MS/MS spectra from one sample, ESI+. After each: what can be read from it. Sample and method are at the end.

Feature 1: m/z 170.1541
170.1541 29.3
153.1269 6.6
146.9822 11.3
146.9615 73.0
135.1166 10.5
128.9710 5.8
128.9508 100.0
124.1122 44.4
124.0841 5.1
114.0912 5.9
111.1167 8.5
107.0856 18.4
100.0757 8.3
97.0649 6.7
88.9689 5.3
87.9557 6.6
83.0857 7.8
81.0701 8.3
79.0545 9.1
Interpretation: Ion formula probably C10H20NO+. Much of the strong signal is not assigned to this ion. Eluted at 3.0 min.

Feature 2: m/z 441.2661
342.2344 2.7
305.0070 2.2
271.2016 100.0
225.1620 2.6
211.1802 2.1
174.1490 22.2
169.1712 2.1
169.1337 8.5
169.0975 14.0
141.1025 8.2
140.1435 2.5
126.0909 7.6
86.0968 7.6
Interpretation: By mass alone: 174.1490 C9H20NO2+, 169.1337 C9H17N2O+, 169.0975 C8H13N2O2+, 141.1025 C7H13N2O+, 86.0968 C5H12N+. Eluted at 3.4 min.

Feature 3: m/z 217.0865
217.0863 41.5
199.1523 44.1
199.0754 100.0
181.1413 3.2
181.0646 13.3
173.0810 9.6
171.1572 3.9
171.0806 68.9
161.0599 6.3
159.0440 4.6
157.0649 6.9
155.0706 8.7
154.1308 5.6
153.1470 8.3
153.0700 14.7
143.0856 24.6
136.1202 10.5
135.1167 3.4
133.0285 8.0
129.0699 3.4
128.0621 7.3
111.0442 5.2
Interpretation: Likely formula C13H12O3 ([M+H]+, ion C13H13O3+). Eluted at 3.0 min.
Peaks: 111.0442 C6H7O2+ (loss of C7H6O) | 133.0285 C8H5O2+ (loss of C5H8O) | 143.0856 C11H11+ (loss of C2H2O3) | 153.0700 C12H9+ (loss of CH2O2 + H2O) | 157.0649 C11H9O+ (loss of C2H4O2) | 159.0440 C10H7O2+ (loss of C3H6O) | 161.0599 C10H9O2+ (loss of C3H4O) | 171.0806 C12H11O+ (loss of CH2O2) | 181.0646 C13H9O+ (loss of 2 H2O) | 199.0754 C13H11O2+ (loss of H2O) | 217.0863 C13H13O3+ precursor

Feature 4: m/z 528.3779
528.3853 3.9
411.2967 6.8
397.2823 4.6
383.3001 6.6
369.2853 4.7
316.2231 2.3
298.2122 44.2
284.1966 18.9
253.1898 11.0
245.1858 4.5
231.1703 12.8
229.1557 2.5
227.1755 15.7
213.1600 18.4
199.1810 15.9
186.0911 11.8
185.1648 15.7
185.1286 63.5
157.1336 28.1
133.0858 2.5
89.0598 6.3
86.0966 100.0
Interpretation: Tentatively CC(C)CC(N)C(=O)NC(C(=O)NC(C)C(=O)NC(CC(C)C)C(=O)NC(CC(C)C)C(=O)O)C(C)C or a related isomer (C26H49N5O6, [M+H]+). Eluted at 3.0 min.
Peaks: 86.0966 C5H12N+ | 157.1336 C8H17N2O+ | 185.1286 C9H17N2O2+ | 185.1648 C10H21N2O+ | 186.0911 C12H12NO+ | 199.1810 C11H23N2O+ | 213.1600 C11H21N2O2+ | 227.1755 C12H23N2O2+ | 231.1703 C11H23N2O3+ | 245.1858 C12H25N2O3+ | 253.1898 C12H23N5O+• | 284.1966 C14H26N3O3+ | 298.2122 C15H28N3O3+ | 369.2853 C19H37N4O3+ (loss of C7H13NO3) | 397.2823 C20H37N4O4+ (loss of C6H13NO2) | 411.2967 C21H39N4O4+ (loss of C5H11NO2)

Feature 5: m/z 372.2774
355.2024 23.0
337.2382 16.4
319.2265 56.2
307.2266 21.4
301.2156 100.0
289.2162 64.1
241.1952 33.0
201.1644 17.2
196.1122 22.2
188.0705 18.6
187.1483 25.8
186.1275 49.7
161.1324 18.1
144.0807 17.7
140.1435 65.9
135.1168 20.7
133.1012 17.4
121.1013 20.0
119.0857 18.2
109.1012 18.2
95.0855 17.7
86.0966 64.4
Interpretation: By mass alone: 161.1324 C12H17+, 144.0807 C10H10N+, 140.1435 C9H18N+, 135.1168 C10H15+, 133.1012 C10H13+, 121.1013 C9H13+, 119.0857 C9H11+, 109.1012 C8H13+, 95.0855 C7H11+, 86.0966 C5H12N+. Possible markers: 86.0966 (leucine or isoleucine immonium). Eluted at 3.3 min.

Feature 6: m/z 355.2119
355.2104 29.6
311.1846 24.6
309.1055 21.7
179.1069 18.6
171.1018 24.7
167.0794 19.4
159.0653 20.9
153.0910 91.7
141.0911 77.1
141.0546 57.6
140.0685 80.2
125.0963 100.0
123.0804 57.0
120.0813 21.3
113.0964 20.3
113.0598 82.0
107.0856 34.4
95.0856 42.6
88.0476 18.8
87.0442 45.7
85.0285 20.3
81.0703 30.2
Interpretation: By mass alone: 171.1018 C9H15O3+, 141.0911 C8H13O2+, 141.0546 C7H9O3+, 125.0963 C8H13O+, 123.0804 C8H11O+, 120.0813 C8H10N+, 113.0964 C7H13O+, 113.0598 C6H9O2+, 107.0856 C8H11+, 95.0856 C7H11+, 87.0442 C4H7O2+, 85.0285 C4H5O2+, 81.0703 C6H9+. Possible markers: 120.0813 (phenylalanine immonium). Ranked ion formulas (unconfirmed): C19H31O6+, score 0.47. Eluted at 3.4 min.

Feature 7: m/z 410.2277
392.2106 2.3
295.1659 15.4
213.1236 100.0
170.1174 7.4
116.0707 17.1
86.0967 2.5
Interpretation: Ion formula probably C20H32N3O6+. Eluted at 3.2 min.
Peaks: 116.0707 C5H10NO2+ | 170.1174 C9H16NO2+ | 213.1236 C10H17N2O3+ (loss of C10H15NO3) | 295.1659 C15H23N2O4+ (loss of C5H9NO2)
Chance of each structure for C20H31N3O6 [M+H]+: CC(C)(C)OC(=O)N1CCCC1C(=O)N1CCCC1C(=O)N1CCCC1C(=O)O 30% | something else 70%

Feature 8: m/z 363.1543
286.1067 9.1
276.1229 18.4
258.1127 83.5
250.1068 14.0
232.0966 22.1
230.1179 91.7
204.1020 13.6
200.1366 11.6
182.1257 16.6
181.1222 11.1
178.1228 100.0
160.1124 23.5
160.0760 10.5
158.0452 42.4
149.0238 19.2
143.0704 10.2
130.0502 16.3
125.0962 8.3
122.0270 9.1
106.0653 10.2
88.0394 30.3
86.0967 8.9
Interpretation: Ion formula probably C18H23N2O6+. This ion alone may not settle the call. Eluted at 3.0 min.
Peaks: 86.0967 C5H12N+ | 88.0394 C3H6NO2+ | 106.0653 C7H8N+ | 125.0962 C8H13O+ | 130.0502 C5H8NO3+ | 143.0704 C7H11O3+ | 149.0238 C8H5O3+ | 158.0452 C6H8NO4+ | 160.0760 C10H10NO+ | 160.1124 C11H14N+ | 178.1228 C11H16NO+ (loss of C7H7NO5) | 181.1222 C11H17O2+ (loss of C7H6N2O4) | 204.1020 C12H14NO2+ (loss of C6H9NO4) | 230.1179 C14H16NO2+ (loss of C4H7NO4) | 232.0966 C13H14NO3+ (loss of C5H9NO3) | 250.1068 C13H16NO4+ (loss of C5H7NO2) | 258.1127 C15H16NO3+ (loss of C3H7NO3) | 276.1229 C15H18NO4+ (loss of C3H5NO2) | 286.1067 C16H16NO4+ (loss of C2H7NO2)

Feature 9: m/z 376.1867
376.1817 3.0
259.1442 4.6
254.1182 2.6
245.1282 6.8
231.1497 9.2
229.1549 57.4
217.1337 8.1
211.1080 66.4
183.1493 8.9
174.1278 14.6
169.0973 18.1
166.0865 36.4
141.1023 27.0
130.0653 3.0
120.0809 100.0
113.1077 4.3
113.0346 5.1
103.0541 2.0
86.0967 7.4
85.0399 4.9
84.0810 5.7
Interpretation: Ion formula probably C19H26N3O5+. Eluted at 3.0 min.
Peaks: 84.0810 C5H10N+ | 85.0399 C3H5N2O+ | 86.0967 C5H12N+ | 113.0346 C4H5N2O2+ | 113.1077 C6H13N2+ | 120.0809 C8H10N+ | 141.1023 C7H13N2O+ | 166.0865 C9H12NO2+ | 169.0973 C8H13N2O2+ | 174.1278 C12H16N+ | 183.1493 C10H19N2O+ (loss of C9H7NO4) | 211.1080 C10H15N2O3+ (loss of C9H11NO2) | 217.1337 C13H17N2O+ (loss of C6H9NO4) | 229.1549 C11H21N2O3+ (loss of C8H5NO2) | 231.1497 C14H19N2O+ (loss of C5H7NO4) | 245.1282 C14H17N2O2+ (loss of C5H9NO3) | 259.1442 C15H19N2O2+ (loss of C4H7NO3)

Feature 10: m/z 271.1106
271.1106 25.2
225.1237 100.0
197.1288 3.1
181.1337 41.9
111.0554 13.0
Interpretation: Ranked ion formulas (unconfirmed): C12H19N2O3S+, score 0.73. Top candidate: [M+H]+ of C12H18N2O3S. Assuming C12H19N2O3S+: fragment formulas: 225.1237 C11H17N2O3+, 181.1337 C10H17N2O+, 111.0554 C5H7N2O+. Eluted at 3.1 min.

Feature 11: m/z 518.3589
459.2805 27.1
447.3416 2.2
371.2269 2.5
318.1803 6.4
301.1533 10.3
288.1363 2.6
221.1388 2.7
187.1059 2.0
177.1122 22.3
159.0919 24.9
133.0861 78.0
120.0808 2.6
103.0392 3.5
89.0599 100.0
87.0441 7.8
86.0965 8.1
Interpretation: Ion formula probably C29H48N3O5+. This ion alone may not settle the call. Eluted at 2.9 min.
Peaks: 86.0965 C5H12N+ | 87.0441 C4H7O2+ | 159.0919 C10H11N2+ | 318.1803 C17H24N3O3+

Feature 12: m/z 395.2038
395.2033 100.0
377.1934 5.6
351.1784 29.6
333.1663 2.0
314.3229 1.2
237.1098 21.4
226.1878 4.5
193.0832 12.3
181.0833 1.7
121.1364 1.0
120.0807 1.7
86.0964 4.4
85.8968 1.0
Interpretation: Losses from the precursor: H2O to 377.1934. By mass alone: 120.0807 C8H10N+, 86.0964 C5H12N+. Ranked ion formulas (unconfirmed): C17H35N2O4S2+, score 0.26. Eluted at 3.4 min.

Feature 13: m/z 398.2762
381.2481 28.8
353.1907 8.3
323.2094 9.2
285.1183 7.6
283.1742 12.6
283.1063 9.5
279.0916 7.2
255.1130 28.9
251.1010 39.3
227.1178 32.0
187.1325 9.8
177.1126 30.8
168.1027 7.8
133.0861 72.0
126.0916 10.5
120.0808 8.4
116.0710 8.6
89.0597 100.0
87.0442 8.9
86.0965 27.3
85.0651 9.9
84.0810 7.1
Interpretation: Ion formula probably C18H40NO8+. Likely class: Organooxygen compounds. This scan alone may not settle the call. Eluted at 3.0 min.
Peaks: 85.0651 C5H9O+ | 87.0442 C4H7O2+ | 89.0597 C4H9O2+ | 133.0861 C6H13O3+ | 168.1027 C9H14NO2+ | 177.1126 C8H17O4+ | 187.1325 C10H19O3+ | 283.1742 C12H27O7+ (loss of C6H13NO) | 381.2481 C18H37O8+ (loss of NH3)

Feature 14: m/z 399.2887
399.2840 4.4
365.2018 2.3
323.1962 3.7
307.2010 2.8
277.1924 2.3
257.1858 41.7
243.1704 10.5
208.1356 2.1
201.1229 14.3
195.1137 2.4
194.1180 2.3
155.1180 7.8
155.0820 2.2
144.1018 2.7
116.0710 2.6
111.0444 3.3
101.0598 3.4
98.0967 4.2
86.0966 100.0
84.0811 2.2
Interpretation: By mass alone: 155.1180 C8H15N2O+, 86.0966 C5H12N+. Possible markers: 86.0966 (leucine or isoleucine immonium). Eluted at 3.1 min.

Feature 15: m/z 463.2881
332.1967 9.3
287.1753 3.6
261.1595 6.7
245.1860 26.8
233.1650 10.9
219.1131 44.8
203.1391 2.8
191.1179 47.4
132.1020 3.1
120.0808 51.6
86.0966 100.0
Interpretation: Ion formula probably C22H40N4NaO5+. This ion alone may not settle the call. Eluted at 3.0 min.
Peaks: 86.0966 C5H12N+ | 120.0808 C8H10N+ | 191.1179 C11H15N2O+ | 219.1131 C12H15N2O2+ | 233.1650 C14H21N2O+ | 245.1860 C12H25N2O3+ | 261.1595 C15H21N2O2+

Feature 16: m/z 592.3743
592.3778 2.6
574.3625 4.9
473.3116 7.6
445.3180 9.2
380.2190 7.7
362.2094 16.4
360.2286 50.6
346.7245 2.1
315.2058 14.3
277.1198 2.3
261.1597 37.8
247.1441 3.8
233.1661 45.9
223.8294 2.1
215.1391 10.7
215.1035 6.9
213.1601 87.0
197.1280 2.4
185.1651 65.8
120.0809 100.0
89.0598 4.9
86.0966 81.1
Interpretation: Ranked ion formulas (unconfirmed): C35H50N3O5+, score 0.59. Assuming C35H50N3O5+: fragments: 574.3625 C35H48N3O4+, 380.2190 C19H30N3O5+, 360.2286 C20H30N3O3+, 315.2058 C19H27N2O2+, 261.1597 C15H21N2O2+, 233.1661 C14H21N2O+, 215.1391 C10H19N2O3+, 215.1035 C9H15N2O4+, 213.1601 C11H21N2O2+, 185.1651 C10H21N2O+, 120.0809 C8H10N+, 86.0966 C5H12N+. Eluted at 2.9 min.

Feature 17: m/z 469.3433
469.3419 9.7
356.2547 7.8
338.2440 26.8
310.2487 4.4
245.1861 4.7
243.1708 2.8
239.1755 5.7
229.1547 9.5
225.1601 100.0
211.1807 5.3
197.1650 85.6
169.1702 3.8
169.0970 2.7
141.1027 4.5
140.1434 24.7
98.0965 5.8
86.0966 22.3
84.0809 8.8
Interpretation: By mass alone: 140.1434 C9H18N+, 98.0965 C6H12N+, 86.0966 C5H12N+, 84.0809 C5H10N+. Possible markers: 86.0966 (leucine or isoleucine immonium). Ranked ion formulas (unconfirmed): C29H45N2O3+, score 0.42. Eluted at 3.3 min.

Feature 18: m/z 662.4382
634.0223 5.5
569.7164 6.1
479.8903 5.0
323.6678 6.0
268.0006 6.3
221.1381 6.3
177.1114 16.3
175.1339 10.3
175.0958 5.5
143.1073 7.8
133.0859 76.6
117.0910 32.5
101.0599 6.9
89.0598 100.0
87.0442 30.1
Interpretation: By mass alone: 143.1073 C8H15O2+, 133.0859 C6H13O3+, 117.0910 C6H13O2+, 101.0599 C5H9O2+, 89.0598 C4H9O2+, 87.0442 C4H7O2+. Possible markers: 133.0859 (polyethylene glycol unit), 89.0598 (polyethylene glycol unit). Ranked ion formulas (unconfirmed): C36H60N3O8+, score 0.17. Eluted at 3.3 min.

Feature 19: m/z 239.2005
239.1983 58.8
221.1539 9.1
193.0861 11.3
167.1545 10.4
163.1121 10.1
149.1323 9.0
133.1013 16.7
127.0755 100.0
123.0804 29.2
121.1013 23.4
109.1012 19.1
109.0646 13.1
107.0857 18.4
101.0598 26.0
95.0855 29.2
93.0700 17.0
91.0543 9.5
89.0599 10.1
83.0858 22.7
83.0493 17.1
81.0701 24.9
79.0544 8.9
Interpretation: Ranked ion formulas (unconfirmed): C15H27O2+, score 0.58. Assuming C15H27O2+: peaks explained: 149.1323 C11H17+, 127.0755 C7H11O2+, 123.0804 C8H11O+, 121.1013 C9H13+, 109.1012 C8H13+, 109.0646 C7H9O+, 107.0857 C8H11+, 101.0598 C5H9O2+, 95.0855 C7H11+, 93.0700 C7H9+, 91.0543 C7H7+, 83.0858 C6H11+, 83.0493 C5H7O+, 81.0701 C6H9+, 79.0544 C6H7+. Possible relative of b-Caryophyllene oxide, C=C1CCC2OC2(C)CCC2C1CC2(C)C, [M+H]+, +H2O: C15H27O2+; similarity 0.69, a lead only. Eluted at 3.1 min.

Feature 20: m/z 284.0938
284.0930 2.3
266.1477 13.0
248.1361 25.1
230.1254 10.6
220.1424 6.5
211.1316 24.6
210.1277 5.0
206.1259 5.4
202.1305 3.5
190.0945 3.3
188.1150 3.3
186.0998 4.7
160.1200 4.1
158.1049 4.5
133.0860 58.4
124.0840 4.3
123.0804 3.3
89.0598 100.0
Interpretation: By mass alone: 133.0860 C6H13O3+, 89.0598 C4H9O2+. Possible markers: 133.0860 (polyethylene glycol unit), 89.0598 (polyethylene glycol unit). Eluted at 3.4 min.

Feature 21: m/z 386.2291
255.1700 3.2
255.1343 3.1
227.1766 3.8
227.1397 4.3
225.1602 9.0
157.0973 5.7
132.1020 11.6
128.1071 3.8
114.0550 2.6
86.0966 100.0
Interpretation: Ion formula probably C18H32N3O6+. Eluted at 3.3 min.
Peaks: 86.0966 C5H12N+ | 132.1020 C6H14NO2+ | 157.0973 C7H13N2O2+ | 225.1602 C12H21N2O2+ (loss of C6H11NO4) | 227.1397 C11H19N2O3+ (loss of C7H13NO3)

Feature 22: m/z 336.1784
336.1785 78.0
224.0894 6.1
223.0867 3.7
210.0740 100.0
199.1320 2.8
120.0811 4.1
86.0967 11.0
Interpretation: Ion formula probably C16H27NNaO5+. Eluted at 2.9 min.
Peaks: 86.0967 C5H12N+ | 120.0811 C8H10N+ | 210.0740 C8H13NNaO4+ (loss of C8H14O) | 224.0894 C9H15NNaO4+ (loss of C7H12O) | 336.1785 C16H27NNaO5+ precursor

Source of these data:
Source: Amycolatopsis
Instrument: Q-Exactive
Preparation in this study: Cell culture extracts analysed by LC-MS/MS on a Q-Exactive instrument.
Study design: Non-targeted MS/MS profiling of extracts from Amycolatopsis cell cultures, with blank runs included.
Material: cell culture extract
Method: Q-Exactive LC-MS/MS
Dataset: Amycolatopsis Extracts
